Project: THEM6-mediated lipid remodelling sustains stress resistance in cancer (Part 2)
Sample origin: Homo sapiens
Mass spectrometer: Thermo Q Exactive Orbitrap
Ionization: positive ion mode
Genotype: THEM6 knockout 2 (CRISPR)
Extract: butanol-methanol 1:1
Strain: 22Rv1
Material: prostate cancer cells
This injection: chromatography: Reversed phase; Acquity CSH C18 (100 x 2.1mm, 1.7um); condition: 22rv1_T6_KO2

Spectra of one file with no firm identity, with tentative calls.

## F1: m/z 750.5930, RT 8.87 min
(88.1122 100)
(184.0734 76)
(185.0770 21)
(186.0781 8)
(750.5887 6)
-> Likely the lipid PC 33:0 (C41H82NO8P, [M+H]+). What was isolated is the M+2 isotope of that ion. (p = 0.82)

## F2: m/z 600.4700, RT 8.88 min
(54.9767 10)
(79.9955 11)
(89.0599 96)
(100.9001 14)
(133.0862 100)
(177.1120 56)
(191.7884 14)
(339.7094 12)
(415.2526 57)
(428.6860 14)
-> Likely Polidocanol, CCCCCCCCCCCCOCCOCCOCCOCCOCCOCCOCCOCCOCCO or a close isomer (C30H62O10, [M+NH4]+). Likely class: Organooxygen compounds. (p = 0.71).
Peak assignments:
- 89.0599 = C4H9O2+
- 133.0862 = C6H13O3+
- 177.1120 = C8H17O4+
- 415.2526 = C18H39O10+
Ranked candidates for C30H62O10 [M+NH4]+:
- Polidocanol, CCCCCCCCCCCCOCCOCCOCCOCCOCCOCCOCCOCCOCCO (71%)
- other (29%)

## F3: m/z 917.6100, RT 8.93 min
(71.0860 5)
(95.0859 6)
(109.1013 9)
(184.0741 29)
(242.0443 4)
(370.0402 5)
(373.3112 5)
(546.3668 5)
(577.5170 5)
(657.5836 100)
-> Likely formula C49H89O13P ([M+H]+, ion C49H90O13P+). Likely class: Glycerophospholipids. (p = 0.88).
Peak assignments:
- 71.0860 = C5H11+
- 95.0859 = C7H11+
- 109.1013 = C8H13+
- 184.0741 = C9H12O4+•
- 373.3112 = C25H41O2+
- 577.5170 = C37H69O4+
- 657.5836 = C43H77O4+

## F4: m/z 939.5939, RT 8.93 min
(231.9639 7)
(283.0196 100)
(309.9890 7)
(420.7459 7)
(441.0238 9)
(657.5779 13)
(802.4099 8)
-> Likely the lipid PI 40:3 (C49H89O13P, [M+Na]+). (p = 0.72).
Peak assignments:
- 283.0196 = C6H13NaO9P+
- 657.5779 = C41H78NaO4+

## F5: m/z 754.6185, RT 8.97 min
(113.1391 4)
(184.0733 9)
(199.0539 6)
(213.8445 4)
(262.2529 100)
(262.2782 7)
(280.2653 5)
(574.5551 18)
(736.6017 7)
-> Neutral losses: C6H12O6 to 574.5551. Ranked ion formulas (unconfirmed): C44H84NO8+ (64% of fragment height).

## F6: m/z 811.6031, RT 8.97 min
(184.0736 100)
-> Lipid PC 38:4 (C46H84NO8P, [M+H]+); chains and positions are not fixed. What was isolated is the M+1 isotope of that ion. (p = 0.91)

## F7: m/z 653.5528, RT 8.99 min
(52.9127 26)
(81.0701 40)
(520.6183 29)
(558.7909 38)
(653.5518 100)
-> Reads as inorganic or metal-containing ion. (p = 0.65)

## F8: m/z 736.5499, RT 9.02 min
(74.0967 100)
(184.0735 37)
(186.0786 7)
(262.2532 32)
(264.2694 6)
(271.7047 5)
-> Best ion formula, uncertain: C39H79NO9P+. This ion alone may not settle the call. (p = 0.51).
Peak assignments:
- 74.0967 = C4H12N+
- 184.0735 = C5H15NO4P+
- 262.2532 = C18H32N+
- 264.2694 = C18H34N+
